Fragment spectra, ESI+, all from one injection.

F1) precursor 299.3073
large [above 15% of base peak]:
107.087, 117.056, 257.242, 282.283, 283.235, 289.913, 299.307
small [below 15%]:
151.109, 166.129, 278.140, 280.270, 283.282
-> Best ion formula, uncertain: C18H39N2O+. This scan alone may not settle the call. RT = 5.2 min

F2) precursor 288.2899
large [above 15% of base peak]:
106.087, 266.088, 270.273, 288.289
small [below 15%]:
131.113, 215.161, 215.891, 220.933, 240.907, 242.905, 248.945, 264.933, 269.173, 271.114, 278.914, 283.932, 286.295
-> Best ion formula, uncertain: C17H38NO2+. RT = 4.9 min

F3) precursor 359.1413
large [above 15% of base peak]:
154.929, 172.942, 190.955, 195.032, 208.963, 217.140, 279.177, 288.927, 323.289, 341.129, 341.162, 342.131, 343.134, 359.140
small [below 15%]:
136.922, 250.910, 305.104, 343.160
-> Neutral losses: H2O to 341.129, HPO3 to 279.177. RT = 5.5 min

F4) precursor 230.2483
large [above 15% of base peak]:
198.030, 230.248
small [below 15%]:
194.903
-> Best ion formula, uncertain: C14H32NO+. This scan alone may not settle the call. RT = 5.0 min

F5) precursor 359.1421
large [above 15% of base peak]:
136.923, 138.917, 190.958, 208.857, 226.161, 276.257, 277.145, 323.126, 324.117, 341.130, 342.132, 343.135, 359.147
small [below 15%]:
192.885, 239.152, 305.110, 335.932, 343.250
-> Neutral losses: H2O to 341.130, 3 H2O to 305.110. RT = 5.4 min

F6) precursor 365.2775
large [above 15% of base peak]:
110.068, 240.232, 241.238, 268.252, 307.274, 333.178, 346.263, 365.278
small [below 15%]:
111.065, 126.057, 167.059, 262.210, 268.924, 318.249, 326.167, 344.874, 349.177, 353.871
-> [M+Na]+ of C19H38N2O3; probably Lauramidopropyl betaine, CCCCCCCCCCCC(=O)NCCC[N+](C)(C)CC(=O)[O-] or a near isomer. RT = 4.7 min

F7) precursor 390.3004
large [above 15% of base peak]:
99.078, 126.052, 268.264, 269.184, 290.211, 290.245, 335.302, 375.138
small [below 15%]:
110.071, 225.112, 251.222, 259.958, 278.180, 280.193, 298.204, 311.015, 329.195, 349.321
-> Best ion formula, uncertain: C24H40NO3+. Much of the strong signal is not assigned to this ion. RT = 5.2 min

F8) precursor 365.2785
large [above 15% of base peak]:
240.233 [C15H30NO+], 262.215, 307.273, 365.278 [precursor]
small [below 15%]:
108.047, 126.053 [C4H9NNaO2+], 161.060, 183.172, 229.012, 241.235, 262.084, 263.213 [C16H27N2O+], 287.068, 308.276, 356.228, 358.287, 363.278, 363.734
-> [M+Na]+ of C19H38N2O3; probably Lauramidopropyl betaine, CCCCCCCCCCCC(=O)NCCC[N+](C)(C)CC(=O)[O-] or a near isomer. (p = 0.88). RT = 4.6 min.
Possible structures for C19H38N2O3 [M+Na]+ (probability): Lauramidopropyl betaine, CCCCCCCCCCCC(=O)NCCC[N+](C)(C)CC(=O)[O-]: 88%; other: 12%

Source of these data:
Species: Homo sapiens
Mass spectrometer: maXis
Study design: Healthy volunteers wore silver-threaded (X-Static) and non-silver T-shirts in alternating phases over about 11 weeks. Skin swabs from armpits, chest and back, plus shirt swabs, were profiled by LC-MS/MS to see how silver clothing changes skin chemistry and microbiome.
Clinical group: healthy
Time: Week 7
Material: skin swab, armpit
Method: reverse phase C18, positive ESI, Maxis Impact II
Title: Lululemon clothes study
Accession: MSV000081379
